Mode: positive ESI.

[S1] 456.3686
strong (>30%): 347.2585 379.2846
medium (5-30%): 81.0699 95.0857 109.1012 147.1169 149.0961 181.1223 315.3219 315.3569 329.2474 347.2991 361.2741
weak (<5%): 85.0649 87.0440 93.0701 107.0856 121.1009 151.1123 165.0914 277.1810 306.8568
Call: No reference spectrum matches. Formula candidates: C26H50NO5+ (score 0.27, explains 64%). Fragments with one fitting formula: 149.0961 C10H13O+, 147.1169 C11H15+, 109.1012 C8H13+, 95.0857 C7H11+, 81.0699 C6H9+. It comes off at 647 s.

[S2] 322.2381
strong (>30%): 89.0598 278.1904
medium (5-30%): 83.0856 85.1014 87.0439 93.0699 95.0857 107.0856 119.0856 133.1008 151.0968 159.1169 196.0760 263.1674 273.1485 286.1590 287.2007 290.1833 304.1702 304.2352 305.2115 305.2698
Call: Likely formula C19H28O3 ([M+NH4]+, ion C19H32NO3+). It comes off at 618 s.

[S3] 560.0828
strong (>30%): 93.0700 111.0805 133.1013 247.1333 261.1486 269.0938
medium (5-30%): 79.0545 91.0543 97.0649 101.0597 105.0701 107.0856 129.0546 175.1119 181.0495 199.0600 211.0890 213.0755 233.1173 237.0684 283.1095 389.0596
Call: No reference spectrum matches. No confident formula. Fragments with one fitting formula: 133.1013 C10H13+, 129.0546 C6H9O3+, 111.0805 C7H11O+, 107.0856 C8H11+, 105.0701 C8H9+, 101.0597 C5H9O2+, 97.0649 C6H9O+, 93.0700 C7H9+, 91.0543 C7H7+, 79.0545 C6H7+. It comes off at 640 s.

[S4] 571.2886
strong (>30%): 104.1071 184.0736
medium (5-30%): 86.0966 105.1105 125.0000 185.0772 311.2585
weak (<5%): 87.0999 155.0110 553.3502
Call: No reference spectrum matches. No confident formula. Fragments with one fitting formula: 104.1071 C5H14NO+, 86.0966 C5H12N+. It comes off at 598 s.

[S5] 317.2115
strong (>30%): 79.0546 [C6H7+] 81.0702 [C6H9+] 88.0759 91.0544 [C7H7+] 93.0701 [C7H9+] 95.0857 [C7H11+] 97.0650 [C6H9O+] 101.0599 [C5H9O2+] 105.0701 [C8H9+] 106.0864 111.0442 [C6H7O2+] 117.0700 [C9H9+] 119.0857 [C9H11+] 121.1014 [C9H13+] 123.0805 [C8H11O+] 129.0549 [C6H9O3+] 131.0857 [C10H11+] 133.1014 [C10H13+] 145.1014 [C11H13+] 149.0965 [C10H13O+] 299.2267 317.2111 [C20H29O3+ (precursor)]
Call: Likely formula C20H28O3 ([M+H]+, ion C20H29O3+). It comes off at 615 s.

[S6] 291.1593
strong (>30%): 163.0756 [C10H11O2+] 189.0912 [C12H13O2+] 259.0970
medium (5-30%): 113.0234 [C5H5O3+] 123.0078 149.0963 [C10H13O+] 199.1122 [C14H15O+ (C3H8O3 lost)] 231.1018 [C14H15O3+ (C3H8O lost)]
weak (<5%): 79.0545 89.0599 91.0544 93.0700 105.0702 107.0493 [C7H7O+] 107.0857 121.0286 135.0805 [C9H11O+] 143.0857 163.1118 273.1849
Call: Likely formula C17H22O4 ([M+H]+, ion C17H23O4+). It comes off at 606 s.

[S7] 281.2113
strong (>30%): 97.0649 [C6H9O+] 123.0805 [C8H11O+] 139.0755 [C8H11O2+] 249.1852 [C16H25O2+ (CH4O lost)]
medium (5-30%): 81.0701 [C6H9+] 83.0493 [C5H7O+] 93.0700 [C7H9+] 95.0856 [C7H11+] 107.0856 [C8H11+] 109.1013 [C8H13+] 119.0857 [C9H11+] 121.1013 [C9H13+] 125.0962 [C8H13O+] 133.1013 [C10H13+] 135.1170 [C10H15+] 137.0963 [C9H13O+] 149.0235 150.0268 151.0284 151.1120 [C10H15O+] 179.1432 [C12H19O+] 221.1902 [C15H25O+ (C2H4O2 lost)]
Call: A weak lead: FA 16:3;O methyl ester, C17H28O3, [M+H]+. It comes off at 629 s.

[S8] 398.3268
strong (>30%): 79.0546 [C6H7+] 81.0703 [C6H9+] 93.0701 [C7H9+] 95.0855 [C7H11+] 135.1169 [C10H15+] 163.0391 181.0497 199.0605 213.0764 217.1225 [C14H17O2+] 237.0683 249.1482 263.1644 381.1839
medium (5-30%): 101.0598 [C5H9O2+] 107.0857 [C8H11+] 109.1014 [C8H13+] 129.0547 [C6H9O3+] 151.0755 [C9H11O2+] 231.1388 269.0942 313.1796
Call: Likely formula C23H40O4 ([M+NH4]+, ion C23H44NO4+). It comes off at 636 s.

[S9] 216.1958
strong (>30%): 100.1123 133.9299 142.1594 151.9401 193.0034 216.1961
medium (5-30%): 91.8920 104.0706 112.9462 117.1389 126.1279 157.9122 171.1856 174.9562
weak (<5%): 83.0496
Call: Likely formula C12H25NO2 ([M+H]+, ion C12H26NO2+). It comes off at 780 s.

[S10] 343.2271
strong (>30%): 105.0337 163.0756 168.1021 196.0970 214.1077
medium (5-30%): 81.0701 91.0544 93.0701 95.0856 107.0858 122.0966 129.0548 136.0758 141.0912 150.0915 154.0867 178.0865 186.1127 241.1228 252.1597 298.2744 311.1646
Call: Tentative composition C22H31O3+. Another ion of the same compound would help confirm this. Some main peaks are unassigned, so the spectrum may be mixed. It comes off at 624 s.

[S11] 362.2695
strong (>30%): 79.0545 [C6H7+] 81.0701 [C6H9+] 83.0859 [C6H11+] 93.0700 [C7H9+] 95.0858 [C7H11+] 97.0650 [C6H9O+] 101.0599 [C5H9O2+] 105.0698 [C8H9+] 107.0855 [C8H11+] 111.0807 [C7H11O+] 115.0754 [C6H11O2+] 119.0858 [C9H11+] 121.1012 [C9H13+] 125.0600 [C7H9O2+] 125.0962 [C8H13O+] 133.1011 [C10H13+] 143.0704 [C7H11O3+] 149.0963 [C10H13O+] 171.1171 [C13H15+] 189.1124 203.1279 299.2015 [C20H27O2+ (C2H9NO lost)]
Call: The ion is C22H36NO3+. It comes off at 617 s.

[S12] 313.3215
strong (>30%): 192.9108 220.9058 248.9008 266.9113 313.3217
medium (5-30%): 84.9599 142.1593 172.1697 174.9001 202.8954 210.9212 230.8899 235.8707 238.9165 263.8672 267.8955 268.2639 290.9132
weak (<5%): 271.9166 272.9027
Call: Likely formula C19H40N2O ([M+H]+, ion C19H41N2O+). Some main peaks are unassigned, so the spectrum may be mixed. It comes off at 782 s.

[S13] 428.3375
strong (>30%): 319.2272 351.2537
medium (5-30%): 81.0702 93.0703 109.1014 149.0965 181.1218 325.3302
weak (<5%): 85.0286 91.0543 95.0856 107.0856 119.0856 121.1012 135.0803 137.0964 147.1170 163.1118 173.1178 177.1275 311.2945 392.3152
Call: Tentative composition C24H46NO5+. This spectrum alone may not be enough to confirm it. Some main peaks are unassigned, so the spectrum may be mixed. It comes off at 630 s.

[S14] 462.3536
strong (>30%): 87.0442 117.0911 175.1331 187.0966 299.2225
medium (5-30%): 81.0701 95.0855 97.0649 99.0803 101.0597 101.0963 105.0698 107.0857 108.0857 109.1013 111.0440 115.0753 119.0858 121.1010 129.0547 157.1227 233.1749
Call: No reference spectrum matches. Formula candidates: C23H48N3O6+ (score 0.17, explains 96%). Fragments with one fitting formula: 157.1227 C9H17O2+, 129.0547 C6H9O3+, 121.1010 C9H13+, 119.0858 C9H11+, 117.0911 C6H13O2+, 115.0753 C6H11O2+, 111.0440 C6H7O2+, 109.1013 C8H13+, 107.0857 C8H11+, 105.0698 C8H9+, 101.0963 C6H13O+, 101.0597 C5H9O2+, 99.0803 C6H11O+, 97.0649 C6H9O+, 95.0855 C7H11+, 87.0442 C4H7O2+, 81.0701 C6H9+. It comes off at 625 s.

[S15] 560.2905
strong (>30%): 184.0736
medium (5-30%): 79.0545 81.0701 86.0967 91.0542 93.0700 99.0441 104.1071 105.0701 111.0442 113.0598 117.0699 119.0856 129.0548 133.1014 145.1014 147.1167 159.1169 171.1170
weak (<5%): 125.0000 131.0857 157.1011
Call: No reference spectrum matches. Formula candidates: C27H48NO7P2+ (score 0.43, explains 100%). Fragments with one fitting formula: 171.1170 C13H15+, 159.1169 C12H15+, 147.1167 C11H15+, 145.1014 C11H13+, 133.1014 C10H13+, 129.0548 C6H9O3+, 119.0856 C9H11+, 117.0699 C9H9+, 113.0598 C6H9O2+, 111.0442 C6H7O2+, 105.0701 C8H9+, 104.1071 C5H14NO+, 99.0441 C5H7O2+, 93.0700 C7H9+, 91.0542 C7H7+, 86.0967 C5H12N+, 81.0701 C6H9+, 79.0545 C6H7+. It comes off at 599 s.

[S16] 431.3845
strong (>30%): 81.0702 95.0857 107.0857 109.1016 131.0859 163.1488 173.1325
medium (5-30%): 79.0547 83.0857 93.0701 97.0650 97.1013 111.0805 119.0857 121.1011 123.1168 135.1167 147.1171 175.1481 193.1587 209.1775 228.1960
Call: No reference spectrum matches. Formula candidates: C24H51N2O4+ (score 0.73, explains 100%). Under C24H51N2O4+: fragments: 228.1960 C13H26NO2+, 193.1587 C13H21O+, 175.1481 C13H19+, 173.1325 C13H17+, 163.1488 C12H19+, 147.1171 C11H15+, 135.1167 C10H15+, 131.0859 C10H11+, 123.1168 C9H15+, 121.1011 C9H13+, 119.0857 C9H11+, 111.0805 C7H11O+, 109.1016 C8H13+, 107.0857 C8H11+, 97.1013 C7H13+, 97.0650 C6H9O+, 95.0857 C7H11+, 93.0701 C7H9+, 83.0857 C6H11+, 81.0702 C6H9+, 79.0547 C6H7+. It comes off at 668 s.

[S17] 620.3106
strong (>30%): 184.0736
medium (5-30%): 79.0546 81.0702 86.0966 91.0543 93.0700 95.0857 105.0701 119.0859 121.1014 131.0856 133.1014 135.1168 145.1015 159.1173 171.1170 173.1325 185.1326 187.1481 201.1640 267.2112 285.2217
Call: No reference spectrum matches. No confident formula. Fragments with one fitting formula: 173.1325 C13H17+, 171.1170 C13H15+, 159.1173 C12H15+, 145.1015 C11H13+, 135.1168 C10H15+, 133.1014 C10H13+, 131.0856 C10H11+, 121.1014 C9H13+, 119.0859 C9H11+, 105.0701 C8H9+, 95.0857 C7H11+, 93.0700 C7H9+, 91.0543 C7H7+, 86.0966 C5H12N+, 81.0702 C6H9+, 79.0546 C6H7+. It comes off at 612 s.

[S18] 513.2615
strong (>30%): 79.0545 [C6H7+] 81.0702 [C6H9+] 93.0702 [C7H9+] 98.9840 [H4O4P+] 105.0700 [C8H9+] 119.0859 [C9H11+] 131.0859 [C10H11+] 133.1013 [C10H13+] 145.1014 [C11H13+] 155.0106 [C3H8O5P+] 201.1647 [C15H21+] 267.2110 [C20H27+] 285.2214 [C20H29O+] 359.2585 [C23H35O3+]
medium (5-30%): 91.0543 [C7H7+] 95.0856 [C7H11+] 107.0858 [C8H11+] 117.0701 [C9H9+] 121.1012 [C9H13+] 159.1174 [C12H15+] 173.1327 [C13H17+] 185.1333 [C14H17+]
Call: Tentative composition C26H42O8P+. It comes off at 620 s.

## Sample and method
Source given for the study: Ocean Environmental Samples
Acquired on: Q Exactive
Study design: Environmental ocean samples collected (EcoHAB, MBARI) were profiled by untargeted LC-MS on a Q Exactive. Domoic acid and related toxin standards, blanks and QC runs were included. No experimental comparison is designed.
This injection: method: Q Exactive
Title: 220420 EcoHABMBARI0421 EnvMetabOrbi
